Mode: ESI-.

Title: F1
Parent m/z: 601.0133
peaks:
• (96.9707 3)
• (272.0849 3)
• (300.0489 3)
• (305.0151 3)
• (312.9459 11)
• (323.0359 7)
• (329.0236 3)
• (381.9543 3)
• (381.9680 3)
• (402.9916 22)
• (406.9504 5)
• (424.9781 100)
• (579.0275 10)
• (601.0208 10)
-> [M+Na-2H]- of C15H22N2O18P2; a weak lead is Uridine 5'-diphosphoglucuronic acid, O=C(O)C1OC(OP(=O)(O)OP(=O)(O)OCC2OC(n3ccc(=O)[nH]c3=O)C(O)C2O)C(O)C(O)C1O or something close to it. Another ion of the same compound would help confirm this. Confidence 0.69. It comes off at 481 s.

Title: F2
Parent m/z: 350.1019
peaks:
• (78.9581 10)
• (86.0242 31) (C3H4NO2-)
• (120.0114 31) (C3H6NO2S-)
• (127.0890 10)
• (128.0381 63)
• (134.0292 78) (C4H8NO2S-)
• (149.0748 10) (C5H13N2OS-)
• (153.0642 10)
• (167.0859 21) (C5H15N2O2S-)
• (171.0762 100) (C7H11N2O3-)
• (174.9501 10)
• (179.0459 10) (C8H7N2O3-)
• (211.0717 21) (C9H11N2O4-)
• (221.0657 41) (C8H13O7-)
-> C12H20N3O7S-; most likely C12H21N3O7S as [M-H]-. No structure assigned. This scan alone may not settle the call. Confidence 0.92. It comes off at 481 s.

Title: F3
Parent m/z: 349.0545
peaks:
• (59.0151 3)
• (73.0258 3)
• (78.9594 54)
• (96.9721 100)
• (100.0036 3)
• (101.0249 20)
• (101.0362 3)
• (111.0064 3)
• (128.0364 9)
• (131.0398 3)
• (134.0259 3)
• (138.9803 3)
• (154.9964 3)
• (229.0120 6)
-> The ion is C9H18O12P-. Another ion of the same compound would help confirm this. Some main peaks are unassigned, so the spectrum may be mixed. It comes off at 485 s.

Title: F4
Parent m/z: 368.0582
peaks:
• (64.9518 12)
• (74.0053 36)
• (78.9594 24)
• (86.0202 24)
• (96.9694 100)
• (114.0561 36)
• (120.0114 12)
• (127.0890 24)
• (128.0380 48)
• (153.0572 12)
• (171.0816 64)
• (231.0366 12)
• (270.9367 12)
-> The ion is C11H18N3O7S2-. This scan alone may not settle the call. It comes off at 485 s.

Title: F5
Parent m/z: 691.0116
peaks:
• (111.0168 4)
• (158.9202 3)
• (174.9797 3)
• (272.9550 3)
• (305.0177 3)
• (306.0714 3)
• (346.0659 3)
• (384.9757 10)
• (396.1106 4) (C15H20F2NO9-)
• (397.1152 9)
• (572.1575 5)
• (573.1628 7)
• (593.0250 26) (C17H17F3N2O16P- (H3PO4 lost))
• (691.0088 100) (C17H20F3N2O20P2- (precursor))
-> Best ion formula, uncertain: C17H20F3N2O20P2-. Another ion of the same compound would help confirm this. Confidence 0.61. It comes off at 486 s.

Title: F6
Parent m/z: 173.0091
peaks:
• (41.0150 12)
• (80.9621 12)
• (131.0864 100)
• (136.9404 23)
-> Best ion formula, uncertain: C6H5O6-. Some main peaks are unassigned, so the spectrum may be mixed. It comes off at 486 s.

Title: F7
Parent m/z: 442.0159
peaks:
• (78.9581 95) (O3P-)
• (128.0301 14)
• (134.0438 19)
• (143.0448 41)
• (150.0439 59)
• (158.9238 100)
• (160.0062 19)
• (179.0495 19)
• (210.0888 14) (C9H12N3O3-)
• (272.0967 19)
• (272.9457 14)
• (304.0590 29)
• (344.0405 45) (C10H11N5O7P- (H3PO4 lost))
• (424.0056 33) (C10H12N5O10P2- (H2O lost))
-> The ion is C10H14N5O11P2-. Confidence 0.99. It comes off at 486 s.

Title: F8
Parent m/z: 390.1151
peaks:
• (71.0130 11) (C3H3O2-)
• (78.9606 11)
• (96.9707 18)
• (101.0744 7)
• (127.0509 35) (C5H7N2O2-)
• (128.0348 100) (C5H6NO3-)
• (132.0341 14)
• (145.0601 11)
• (146.0484 22)
• (176.9386 11)
• (194.9501 14)
• (238.0885 18)
• (243.0663 11)
• (274.1006 14)
-> C14H20N3O10-; most likely C14H21N3O10 as [M-H]-. No structure assigned. Confidence 0.90. It comes off at 487 s.
Structure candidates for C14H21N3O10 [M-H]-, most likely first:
  20% Glu-Glu-Asp, NC(CCC(=O)O)C(=O)NC(CCC(=O)O)C(=O)NC(CC(=O)O)C(=O)O
  80% not listed

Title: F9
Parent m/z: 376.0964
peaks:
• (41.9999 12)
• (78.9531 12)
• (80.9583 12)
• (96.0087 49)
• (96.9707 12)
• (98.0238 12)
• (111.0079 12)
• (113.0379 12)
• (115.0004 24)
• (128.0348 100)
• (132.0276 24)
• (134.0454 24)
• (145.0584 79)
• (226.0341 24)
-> Candidate ion formulas, none certain: C15H17F3N3O3S- (score 0.63, explains 85%). If right, neutral C15H18F3N3O3S, [M-H]-. Assuming C15H17F3N3O3S-: peaks explained: 134.0454 C5H9FNS-, 98.0238 C4H4NO2-, 96.0087 C4H2NO2-. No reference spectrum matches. It comes off at 487 s.

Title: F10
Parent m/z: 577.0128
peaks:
• (78.9581 7) (O3P-)
• (96.9679 9)
• (111.0168 3)
• (158.9220 13)
• (176.9330 74)
• (254.9929 36)
• (305.0251 7)
• (323.0260 19)
• (352.9668 41)
• (384.9922 9)
• (402.9946 100)
• (403.9938 5)
• (533.0187 22) (C14H19N2O16P2- (CO2 lost))
• (577.0042 6) (C15H19N2O18P2- (precursor))
-> C15H19N2O18P2-; most likely C15H20N2O18P2 as [M-H]-. No structure assigned. Confidence 0.88. It comes off at 488 s.
Structure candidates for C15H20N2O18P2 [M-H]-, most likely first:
  13% O=CC(COP(=O)(O)OP(=O)(O)OC1OC(C(=O)O)C(O)C(O)C1O)OC(C=O)n1ccc(=O)[nH]c1=O
  13% O=C(O)C1OC(OP(=O)(O)OP(=O)(O)OCC2OC(n3ccc(=O)[nH]c3=O)C(O)C2O)C(O)C(O)C1=O (in silico)
  74% not listed

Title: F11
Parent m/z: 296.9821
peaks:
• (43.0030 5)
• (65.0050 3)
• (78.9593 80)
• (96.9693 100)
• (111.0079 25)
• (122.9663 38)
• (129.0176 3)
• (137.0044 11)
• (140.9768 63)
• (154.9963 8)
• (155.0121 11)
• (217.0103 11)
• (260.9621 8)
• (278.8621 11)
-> Reads as inorganic or metal-containing ion. Confidence 0.80. It comes off at 488 s.

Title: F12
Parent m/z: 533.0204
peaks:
• (78.9593 8) (O3P-)
• (96.9721 11)
• (158.9255 10)
• (174.9852 4)
• (176.9348 6)
• (211.0102 6) (C5H7O9-)
• (272.9688 10)
• (294.9377 17) (C2H5N2O11P2-)
• (305.0176 8)
• (318.8773 6)
• (323.0258 100)
• (384.9783 16)
• (403.0001 18)
• (406.9476 6)
-> C14H19N2O16P2-; most likely C14H20N2O16P2 as [M-H]-. No structure assigned. Confidence 0.79. It comes off at 488 s.
Structure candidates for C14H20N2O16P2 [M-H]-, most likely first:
  43% UDP-Ara4O, O=C1COC(OP(=O)(O)OP(=O)(O)OCC2OC(n3ccc(=O)[nH]c3=O)C(O)C2O)C(O)C1O
  7% O=C1C(OP(=O)(O)OP(=O)(O)OCC2OC(n3ccc(=O)[nH]c3=O)C(O)C2O)OCC(O)C1O
  50% not listed

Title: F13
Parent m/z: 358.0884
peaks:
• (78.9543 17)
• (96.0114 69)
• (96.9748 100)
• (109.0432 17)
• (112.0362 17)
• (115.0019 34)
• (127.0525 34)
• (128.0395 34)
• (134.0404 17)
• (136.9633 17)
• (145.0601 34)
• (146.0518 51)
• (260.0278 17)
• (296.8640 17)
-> Best ion formula, uncertain: C13H16N3O9-. Another ion of the same compound would help confirm this. Some main peaks are unassigned, so the spectrum may be mixed. It comes off at 489 s.

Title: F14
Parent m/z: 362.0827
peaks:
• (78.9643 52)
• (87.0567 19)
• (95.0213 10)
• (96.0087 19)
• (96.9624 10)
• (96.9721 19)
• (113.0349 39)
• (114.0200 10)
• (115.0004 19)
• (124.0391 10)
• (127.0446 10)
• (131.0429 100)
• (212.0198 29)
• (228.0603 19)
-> The ion is C12H16N3O10-. This scan alone may not settle the call. It comes off at 489 s.

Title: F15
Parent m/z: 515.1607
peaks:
• (78.9556 3)
• (111.0108 3)
• (128.0363 100) (C5H6NO3-)
• (158.9290 3)
• (239.0673 53) (C10H11N2O5-)
• (257.0815 7)
• (306.0688 3)
• (306.1032 7) (C8H20NO11-)
• (339.0803 3)
• (350.0766 3)
• (368.1124 3)
• (497.1381 17)
• (497.1537 10) (C20H25N4O11- (H2O lost))
• (515.1596 30) (C20H27N4O12- (precursor))
-> C20H27N4O12-; most likely C20H28N4O12 as [M-H]-. No structure assigned. Confidence 0.83. It comes off at 489 s.
Structure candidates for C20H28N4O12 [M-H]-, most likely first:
  13% O=C(O)CCC(NC(=O)C(CCC(=O)O)NC(=O)C(CCC(=O)O)NC(=O)C1CCC(=O)N1)C(=O)O (in silico)
  7% O=C(O)CCC1NC(=O)C(CCC(=O)O)NC(=O)C(CCC(=O)O)NC(=O)C(CCC(=O)O)NC1=O (in silico)
  80% not listed

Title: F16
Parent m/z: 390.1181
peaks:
• (78.9605 67)
• (96.9637 33)
• (96.9762 33)
• (114.9988 33)
• (127.0461 33)
• (128.0347 67) (C5H6NO3-)
• (145.0651 33) (C10H9O-)
• (155.0820 33) (C7H11N2O2-)
• (176.9329 33)
• (194.0896 33)
• (199.0778 33) (C13H11O2-)
• (238.0840 67) (C10H12N3O4-)
• (243.0705 67)
• (274.1027 100) (C10H16N3O6-)
-> The ion is C14H20N3O10-. This scan alone may not settle the call. Confidence 0.96. It comes off at 493 s.

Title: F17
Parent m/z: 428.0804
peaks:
• (96.9706 100)
• (128.0315 50)
• (143.0447 50) (C5H7N2O3-)
• (158.9236 50)
• (158.9378 50)
• (160.9352 50)
• (179.0475 50) (C8H7N2O3-)
• (180.0567 50) (C11H6N3-)
• (181.0555 50)
• (273.0940 50)
• (289.0669 50)
• (305.0641 50)
• (306.0588 50)
• (307.0651 50)
-> The ion is C13H22N3O9S2-. Another ion of the same compound would help confirm this. Confidence 0.93. It comes off at 493 s.

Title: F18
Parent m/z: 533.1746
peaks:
• (78.9618 9)
• (127.0461 4)
• (128.0363 23) (C5H6NO3-)
• (198.0581 4)
• (239.0672 18) (C10H11N2O5-)
• (257.0724 22)
• (275.0876 4) (C10H15N2O7-)
• (323.0080 4)
• (368.1068 13)
• (386.1120 22)
• (404.1262 22)
• (515.1498 9)
• (515.1785 9)
• (533.1740 100) (C20H29N4O13- (precursor))
-> Best ion formula, uncertain: C20H29N4O13-. Another ion of the same compound would help confirm this. Confidence 0.78. It comes off at 493 s.

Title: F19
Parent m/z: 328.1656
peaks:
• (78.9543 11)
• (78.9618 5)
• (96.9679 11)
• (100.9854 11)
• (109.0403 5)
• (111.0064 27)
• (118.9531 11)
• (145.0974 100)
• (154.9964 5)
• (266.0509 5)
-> Small ions: 145.0974 C6H13N2O2-. Candidate ion formulas, none certain: C18H22N3O3- (score 0.14, explains 46%). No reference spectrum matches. The spectrum may be mixed. It comes off at 494 s.

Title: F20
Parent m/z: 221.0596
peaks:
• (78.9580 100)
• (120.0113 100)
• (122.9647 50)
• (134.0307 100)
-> The ion is C7H13N2O4S-. This scan alone may not settle the call. Some main peaks are unassigned, so the spectrum may be mixed. It comes off at 495 s.

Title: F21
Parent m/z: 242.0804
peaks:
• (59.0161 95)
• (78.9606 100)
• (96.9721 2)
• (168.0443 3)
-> Best ion formula, uncertain: C7H17NO6P-. Another ion of the same compound would help confirm this. Some main peaks are unassigned, so the spectrum may be mixed. It comes off at 498 s.

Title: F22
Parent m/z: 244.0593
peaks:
• (59.0161 5)
• (60.9927 43) (CHO3-)
• (61.0190 3)
• (78.9593 100) (O3P-)
• (80.9634 4)
• (95.9618 62)
• (96.9693 29) (H2O4P-)
• (122.9850 9) (C2H4O4P-)
• (123.9969 15)
• (152.0124 7) (C3H7NO4P- (C3H8O3 lost))
• (167.0367 4)
-> Best ion formula, uncertain: C6H15NO7P-. Another ion of the same compound would help confirm this. Confidence 0.50. It comes off at 502 s.

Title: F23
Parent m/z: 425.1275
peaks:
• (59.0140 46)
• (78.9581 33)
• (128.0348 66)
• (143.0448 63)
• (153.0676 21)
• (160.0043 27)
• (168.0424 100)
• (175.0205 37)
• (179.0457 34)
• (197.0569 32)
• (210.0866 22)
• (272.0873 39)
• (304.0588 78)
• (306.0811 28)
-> Small ions: 143.0448 C5H7N2O3-, 59.0140 C2H3O2-. Formula: undetermined. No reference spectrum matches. It comes off at 502 s.

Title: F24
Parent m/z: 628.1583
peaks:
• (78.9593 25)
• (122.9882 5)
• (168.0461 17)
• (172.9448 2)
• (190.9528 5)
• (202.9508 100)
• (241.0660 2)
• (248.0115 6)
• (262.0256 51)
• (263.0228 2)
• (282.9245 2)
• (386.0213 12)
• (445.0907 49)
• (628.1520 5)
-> Candidate ion formulas, none certain: C23H36NO15P2- (score 0.41, explains 92%). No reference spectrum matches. It comes off at 504 s.

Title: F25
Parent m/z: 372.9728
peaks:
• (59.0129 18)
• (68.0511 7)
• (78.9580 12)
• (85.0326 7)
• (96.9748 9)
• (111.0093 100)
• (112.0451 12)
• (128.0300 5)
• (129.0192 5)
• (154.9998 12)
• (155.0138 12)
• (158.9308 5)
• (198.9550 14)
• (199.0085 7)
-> Small ions: 111.0093 C5H3O3-, 68.0511 C4H6N-, 59.0129 C2H3O2-. Candidate ion formulas, none certain: C13H10ClN2O5S2- (score 0.11, explains 71%). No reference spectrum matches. It comes off at 510 s.

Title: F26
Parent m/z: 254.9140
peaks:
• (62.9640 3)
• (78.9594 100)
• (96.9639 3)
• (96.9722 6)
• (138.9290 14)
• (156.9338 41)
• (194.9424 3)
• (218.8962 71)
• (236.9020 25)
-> Reads as inorganic or metal-containing ion. Confidence 0.80. It comes off at 511 s.

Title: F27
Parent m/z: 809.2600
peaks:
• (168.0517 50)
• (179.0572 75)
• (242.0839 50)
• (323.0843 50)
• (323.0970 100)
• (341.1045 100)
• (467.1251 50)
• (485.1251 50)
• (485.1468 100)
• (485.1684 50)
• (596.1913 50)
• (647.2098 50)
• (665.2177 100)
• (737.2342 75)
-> Precursor loses C6H10O5 to 647.2098. Formula: undetermined. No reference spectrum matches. It comes off at 512 s.

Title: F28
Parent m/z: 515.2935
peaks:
• (70.0277 1)
• (96.0059 1)
• (114.0170 10)
• (131.0462 10) (C4H7N2O3-)
• (166.0973 3)
• (215.1494 6)
• (272.1707 2)
• (382.2592 15)
• (383.2627 3)
• (400.2574 45) (C18H34N5O5-)
• (401.2673 2)
• (471.3037 4) (C20H39N8O5- (CO2 lost))
• (497.2760 3)
• (515.2905 100) (C21H39N8O7- (precursor))
-> C21H39N8O7-; most likely C21H40N8O7 as [M-H]-. No structure assigned. This scan alone may not settle the call. Confidence 0.90. It comes off at 520 s.

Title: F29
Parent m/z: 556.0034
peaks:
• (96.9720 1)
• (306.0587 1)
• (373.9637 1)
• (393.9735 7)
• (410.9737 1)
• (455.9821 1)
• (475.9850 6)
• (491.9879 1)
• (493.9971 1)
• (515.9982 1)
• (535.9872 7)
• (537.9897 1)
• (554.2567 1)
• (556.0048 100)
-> Reads as inorganic or metal-containing ion. Confidence 0.65. It comes off at 577 s.

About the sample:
Sample origin: Homo sapiens
MS platform: ABI Sciex 6600 TripleTOF
Genotype: circLARP2 knockout
Strain: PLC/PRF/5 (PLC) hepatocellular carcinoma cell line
Material: Cultured cells
Sample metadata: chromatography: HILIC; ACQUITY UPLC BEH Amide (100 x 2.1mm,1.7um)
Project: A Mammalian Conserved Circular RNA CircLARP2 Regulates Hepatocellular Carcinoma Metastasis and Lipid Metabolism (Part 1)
